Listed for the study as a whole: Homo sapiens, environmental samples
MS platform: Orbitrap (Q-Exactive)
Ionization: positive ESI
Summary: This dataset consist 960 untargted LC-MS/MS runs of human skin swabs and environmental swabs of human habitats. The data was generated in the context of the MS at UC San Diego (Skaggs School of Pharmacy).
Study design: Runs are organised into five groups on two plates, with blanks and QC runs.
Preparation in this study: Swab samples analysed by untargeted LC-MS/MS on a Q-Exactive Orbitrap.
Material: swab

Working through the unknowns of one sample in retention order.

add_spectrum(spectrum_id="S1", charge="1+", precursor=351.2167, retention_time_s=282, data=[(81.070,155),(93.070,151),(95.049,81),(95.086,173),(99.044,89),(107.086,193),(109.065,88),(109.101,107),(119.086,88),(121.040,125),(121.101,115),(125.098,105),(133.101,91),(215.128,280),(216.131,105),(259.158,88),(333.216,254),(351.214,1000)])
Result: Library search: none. No confident formula. Low-mass fragments fit 133.101 C10H13+, 121.101 C9H13+, 119.086 C9H11+, 109.101 C8H13+, 109.065 C7H9O+, 107.086 C8H11+, 99.044 C5H7O2+, 95.086 C7H11+, 95.049 C6H7O+, 93.070 C7H9+, 81.070 C6H9+.

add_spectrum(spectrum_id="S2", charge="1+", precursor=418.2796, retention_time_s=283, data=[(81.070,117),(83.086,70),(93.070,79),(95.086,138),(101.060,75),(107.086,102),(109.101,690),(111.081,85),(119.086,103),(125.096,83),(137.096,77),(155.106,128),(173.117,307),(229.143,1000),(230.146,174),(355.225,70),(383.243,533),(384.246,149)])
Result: Best ion formula, uncertain: C21H40NO7+.
Peak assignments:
m/z 81.070 C6H9+
m/z 83.086 C6H11+
m/z 93.070 C7H9+
m/z 95.086 C7H11+
m/z 101.060 C5H9O2+
m/z 107.086 C8H11+
m/z 109.101 C8H13+
m/z 111.081 C7H11O+
m/z 119.086 C9H11+
m/z 137.096 C9H13O+
m/z 155.106 C9H15O2+
m/z 173.117 C9H17O3+
m/z 229.143 C12H21O4+ loss of C9H19NO3
m/z 383.243 C21H35O6+ loss of H2O + NH3

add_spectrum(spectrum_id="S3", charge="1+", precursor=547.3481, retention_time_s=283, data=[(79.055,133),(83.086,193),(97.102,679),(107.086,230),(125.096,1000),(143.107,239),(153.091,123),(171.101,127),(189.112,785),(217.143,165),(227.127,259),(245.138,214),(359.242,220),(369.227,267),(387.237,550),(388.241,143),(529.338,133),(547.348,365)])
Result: C28H51O10+; most likely C28H50O10 as [M+H]+. No structure assigned. Estimated probability 0.85.
Peak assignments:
m/z 79.055 C6H7+
m/z 83.086 C6H11+
m/z 97.102 C7H13+
m/z 107.086 C8H11+
m/z 143.107 C8H15O2+
m/z 153.091 C9H13O2+
m/z 171.101 C9H15O3+
m/z 189.112 C9H17O4+
m/z 217.143 C11H21O4+
m/z 227.127 C12H19O4+
m/z 245.138 C12H21O5+
m/z 359.242 C19H35O6+ loss of C9H16O4
m/z 369.227 C20H33O6+ loss of C8H18O4
m/z 387.237 C20H35O7+ loss of C8H16O3
m/z 529.338 C28H49O9+ loss of H2O
m/z 547.348 C28H51O10+ (precursor)

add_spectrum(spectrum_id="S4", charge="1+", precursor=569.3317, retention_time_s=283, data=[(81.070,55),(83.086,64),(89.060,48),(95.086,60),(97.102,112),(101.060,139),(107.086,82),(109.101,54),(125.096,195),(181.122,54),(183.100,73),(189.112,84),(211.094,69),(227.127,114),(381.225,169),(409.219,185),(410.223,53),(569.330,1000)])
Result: Best ion formula, uncertain: C28H50NaO10+.
Peak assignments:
m/z 81.070 C6H9+
m/z 83.086 C6H11+
m/z 89.060 C4H9O2+
m/z 95.086 C7H11+
m/z 97.102 C7H13+
m/z 101.060 C5H9O2+
m/z 107.086 C8H11+
m/z 109.101 C8H13+
m/z 181.122 C11H17O2+
m/z 183.100 C8H16NaO3+
m/z 189.112 C9H17O4+
m/z 211.094 C9H16NaO4+
m/z 227.127 C12H19O4+
m/z 381.225 C19H34NaO6+ loss of C9H16O4
m/z 409.219 C20H34NaO7+ loss of C8H16O3
m/z 569.330 C28H50NaO10+ (precursor)

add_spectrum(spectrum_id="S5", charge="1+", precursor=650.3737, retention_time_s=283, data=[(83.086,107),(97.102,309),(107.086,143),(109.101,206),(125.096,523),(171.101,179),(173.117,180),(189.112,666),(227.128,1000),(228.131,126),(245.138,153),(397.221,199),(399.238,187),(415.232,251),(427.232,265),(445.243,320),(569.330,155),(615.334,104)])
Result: Best ion formula, uncertain: C31H56NO13+.
Peak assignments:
m/z 83.086 C6H11+
m/z 97.102 C7H13+
m/z 107.086 C8H11+
m/z 109.101 C8H13+
m/z 171.101 C9H15O3+
m/z 173.117 C9H17O3+
m/z 189.112 C9H17O4+
m/z 227.128 C12H19O4+
m/z 245.138 C12H21O5+
m/z 397.221 C21H33O7+
m/z 399.238 C21H35O7+
m/z 415.232 C21H35O8+
m/z 427.232 C22H35O8+
m/z 445.243 C22H37O9+
m/z 569.330 C30H49O10+ loss of CH7NO3

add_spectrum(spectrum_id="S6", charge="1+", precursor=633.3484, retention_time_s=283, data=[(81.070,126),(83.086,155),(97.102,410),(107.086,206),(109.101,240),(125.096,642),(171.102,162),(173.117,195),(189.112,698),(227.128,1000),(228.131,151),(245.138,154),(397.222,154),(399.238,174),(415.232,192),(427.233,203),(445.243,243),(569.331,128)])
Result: Best ion formula, uncertain: C31H53O13+. This ion alone may not settle the call. Estimated probability 0.51.
Peak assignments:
m/z 81.070 C6H9+
m/z 83.086 C6H11+
m/z 97.102 C7H13+
m/z 107.086 C8H11+
m/z 109.101 C8H13+
m/z 171.102 C9H15O3+
m/z 173.117 C9H17O3+
m/z 189.112 C9H17O4+
m/z 227.128 C12H19O4+
m/z 245.138 C12H21O5+
m/z 397.222 C21H33O7+
m/z 399.238 C21H35O7+
m/z 415.232 C21H35O8+
m/z 427.233 C22H35O8+
m/z 445.243 C22H37O9+ loss of C9H16O4
m/z 569.331 C30H49O10+ loss of CH2O2 + H2O

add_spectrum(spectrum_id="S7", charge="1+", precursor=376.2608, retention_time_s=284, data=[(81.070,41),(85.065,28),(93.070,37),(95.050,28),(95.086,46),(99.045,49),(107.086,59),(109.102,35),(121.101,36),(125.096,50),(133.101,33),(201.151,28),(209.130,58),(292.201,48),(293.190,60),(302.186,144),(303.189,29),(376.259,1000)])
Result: [M+H]+ of C21H33N3O3; best candidate, uncertain: CC(C)(C)C(=O)Nc1cc(NC(=O)C(C)(C)C)cc(NC(=O)C(C)(C)C)c1. This scan alone may not settle the call. Estimated probability 0.61.
Peak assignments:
m/z 81.070 C6H9+
m/z 85.065 C5H9O+
m/z 93.070 C7H9+
m/z 95.050 C6H7O+
m/z 95.086 C7H11+
m/z 99.045 C5H7O2+
m/z 107.086 C8H11+
m/z 109.102 C8H13+
m/z 121.101 C9H13+
m/z 133.101 C10H13+
m/z 201.151 C14H19N+•
m/z 209.130 C11H17N2O2+ loss of C10H17NO
m/z 292.201 C16H26N3O2+ loss of C5H8O
m/z 302.186 C17H24N3O2+ loss of C4H10O
m/z 376.259 C21H34N3O3+ (precursor)
Possible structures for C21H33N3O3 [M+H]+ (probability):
CC(C)(C)C(=O)Nc1cc(NC(=O)C(C)(C)C)cc(NC(=O)C(C)(C)C)c1 0.61
N-[3,5-bis(2-methylbutanoylamino)phenyl]-2-methylbutanamide, CCC(C)C(=O)Nc1cc(NC(=O)C(C)CC)cc(NC(=O)C(C)CC)c1 0.04
not listed 0.35

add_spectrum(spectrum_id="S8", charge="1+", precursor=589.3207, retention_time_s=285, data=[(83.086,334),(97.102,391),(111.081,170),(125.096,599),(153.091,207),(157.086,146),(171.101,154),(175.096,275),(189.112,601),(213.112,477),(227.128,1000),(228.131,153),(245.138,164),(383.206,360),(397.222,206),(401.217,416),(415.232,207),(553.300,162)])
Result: Best ion formula, uncertain: C29H49O12+.
Peak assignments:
m/z 83.086 C6H11+
m/z 97.102 C7H13+
m/z 111.081 C7H11O+
m/z 153.091 C9H13O2+
m/z 157.086 C8H13O3+
m/z 171.101 C9H15O3+
m/z 175.096 C8H15O4+
m/z 189.112 C9H17O4+
m/z 213.112 C11H17O4+
m/z 227.128 C12H19O4+
m/z 245.138 C12H21O5+
m/z 383.206 C20H31O7+
m/z 397.222 C21H33O7+ loss of C8H16O5
m/z 401.217 C20H33O8+ loss of C9H16O4
m/z 415.232 C21H35O8+ loss of C8H14O4
m/z 553.300 C29H45O10+ loss of 2 H2O

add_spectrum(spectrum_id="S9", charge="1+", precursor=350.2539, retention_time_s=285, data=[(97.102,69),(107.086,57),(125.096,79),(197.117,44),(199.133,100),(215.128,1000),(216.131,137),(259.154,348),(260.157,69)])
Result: Composition C17H36NO6+; not identified further. Some main peaks are unassigned, so the spectrum may be mixed.

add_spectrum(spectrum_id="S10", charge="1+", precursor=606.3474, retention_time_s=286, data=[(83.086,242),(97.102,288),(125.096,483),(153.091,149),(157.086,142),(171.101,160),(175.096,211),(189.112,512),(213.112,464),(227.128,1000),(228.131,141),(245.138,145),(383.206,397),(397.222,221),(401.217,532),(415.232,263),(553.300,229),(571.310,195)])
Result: Best ion formula, uncertain: C29H52NO12+.
Peak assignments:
m/z 83.086 C6H11+
m/z 97.102 C7H13+
m/z 153.091 C9H13O2+
m/z 157.086 C8H13O3+
m/z 171.101 C9H15O3+
m/z 175.096 C8H15O4+
m/z 189.112 C9H17O4+
m/z 213.112 C11H17O4+
m/z 227.128 C12H19O4+
m/z 245.138 C12H21O5+
m/z 383.206 C20H31O7+
m/z 397.222 C21H33O7+
m/z 401.217 C20H33O8+
m/z 415.232 C21H35O8+ loss of C8H17NO4
m/z 553.300 C29H45O10+ loss of 2 H2O + NH3
m/z 571.310 C29H47O11+ loss of H2O + NH3

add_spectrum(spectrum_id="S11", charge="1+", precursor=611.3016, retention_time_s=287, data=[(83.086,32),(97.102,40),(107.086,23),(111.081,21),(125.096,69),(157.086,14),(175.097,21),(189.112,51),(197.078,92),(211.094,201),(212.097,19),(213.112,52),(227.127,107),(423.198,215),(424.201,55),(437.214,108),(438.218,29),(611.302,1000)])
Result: Best ion formula, uncertain: C29H48NaO12+.
Peak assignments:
m/z 83.086 C6H11+
m/z 97.102 C7H13+
m/z 107.086 C8H11+
m/z 111.081 C7H11O+
m/z 157.086 C8H13O3+
m/z 175.097 C8H15O4+
m/z 189.112 C9H17O4+
m/z 197.078 C8H14NaO4+
m/z 211.094 C9H16NaO4+
m/z 213.112 C11H17O4+
m/z 227.127 C12H19O4+
m/z 423.198 C20H32NaO8+ loss of C9H16O4
m/z 437.214 C21H34NaO8+ loss of C8H14O4
m/z 611.302 C29H48NaO12+ (precursor)

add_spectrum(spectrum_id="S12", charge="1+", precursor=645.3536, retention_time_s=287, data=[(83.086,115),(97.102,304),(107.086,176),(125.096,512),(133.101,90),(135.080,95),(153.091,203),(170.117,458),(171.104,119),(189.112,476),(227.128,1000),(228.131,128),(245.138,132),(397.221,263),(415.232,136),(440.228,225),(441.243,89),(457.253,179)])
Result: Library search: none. No confident formula. Low-mass fragments fit 133.101 C10H13+, 107.086 C8H11+, 97.102 C7H13+, 83.086 C6H11+.

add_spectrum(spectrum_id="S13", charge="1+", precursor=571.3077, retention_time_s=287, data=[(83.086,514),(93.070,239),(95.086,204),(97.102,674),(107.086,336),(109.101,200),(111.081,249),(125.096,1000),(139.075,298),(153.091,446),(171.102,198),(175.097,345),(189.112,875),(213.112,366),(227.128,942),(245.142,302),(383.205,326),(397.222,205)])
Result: Best ion formula, uncertain: C29H47O11+. This scan alone may not settle the call. Estimated probability 0.73.
Peak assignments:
m/z 83.086 C6H11+
m/z 93.070 C7H9+
m/z 95.086 C7H11+
m/z 97.102 C7H13+
m/z 107.086 C8H11+
m/z 109.101 C8H13+
m/z 111.081 C7H11O+
m/z 139.075 C8H11O2+
m/z 153.091 C9H13O2+
m/z 171.102 C9H15O3+
m/z 175.097 C8H15O4+
m/z 189.112 C9H17O4+
m/z 213.112 C11H17O4+
m/z 227.128 C12H19O4+
m/z 383.205 C20H31O7+ loss of C9H16O4
m/z 397.222 C21H33O7+ loss of C8H14O4

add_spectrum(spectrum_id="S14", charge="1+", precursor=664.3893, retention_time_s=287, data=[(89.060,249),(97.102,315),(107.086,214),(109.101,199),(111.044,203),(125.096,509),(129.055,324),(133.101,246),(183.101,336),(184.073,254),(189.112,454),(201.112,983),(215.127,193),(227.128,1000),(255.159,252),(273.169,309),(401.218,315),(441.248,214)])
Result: C32H58NO13+; most likely C32H54O13 as [M+NH4]+. No structure assigned. This scan alone may not settle the call. Estimated probability 0.91.
Peak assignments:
m/z 89.060 C4H9O2+
m/z 97.102 C7H13+
m/z 107.086 C8H11+
m/z 109.101 C8H13+
m/z 111.044 C6H7O2+
m/z 129.055 C6H9O3+
m/z 133.101 C10H13+
m/z 183.101 C10H15O3+
m/z 184.073 C9H12O4+•
m/z 189.112 C9H17O4+
m/z 201.112 C10H17O4+
m/z 215.127 C11H19O4+
m/z 227.128 C12H19O4+
m/z 255.159 C14H23O4+
m/z 273.169 C14H25O5+
m/z 401.218 C20H33O8+
m/z 441.248 C23H37O8+

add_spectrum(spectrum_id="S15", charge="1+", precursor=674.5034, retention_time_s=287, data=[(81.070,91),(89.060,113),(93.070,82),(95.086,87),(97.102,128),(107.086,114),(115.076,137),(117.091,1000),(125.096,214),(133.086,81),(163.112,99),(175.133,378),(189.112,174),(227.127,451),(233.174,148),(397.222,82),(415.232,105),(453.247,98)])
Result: [M+NH4]+ of C33H68O12; best candidate, uncertain: PPG (11), CC(O)COC(C)COC(C)COC(C)COC(C)COC(C)COC(C)COC(C)COC(C)COC(C)COC(C)CO. Likely class: Organooxygen compounds. This scan alone may not settle the call. Estimated probability 0.66.
Peak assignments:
m/z 81.070 C6H9+
m/z 89.060 C4H9O2+
m/z 93.070 C7H9+
m/z 95.086 C7H11+
m/z 97.102 C7H13+
m/z 107.086 C8H11+
m/z 115.076 C6H11O2+
m/z 117.091 C6H13O2+
m/z 133.086 C6H13O3+
m/z 163.112 C11H15O+
m/z 175.133 C9H19O3+
m/z 189.112 C9H17O4+
m/z 227.127 C12H19O4+
m/z 233.174 C12H25O4+
Possible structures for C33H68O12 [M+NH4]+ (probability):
PPG (11), CC(O)COC(C)COC(C)COC(C)COC(C)COC(C)COC(C)COC(C)COC(C)COC(C)COC(C)CO 0.66
not listed 0.34
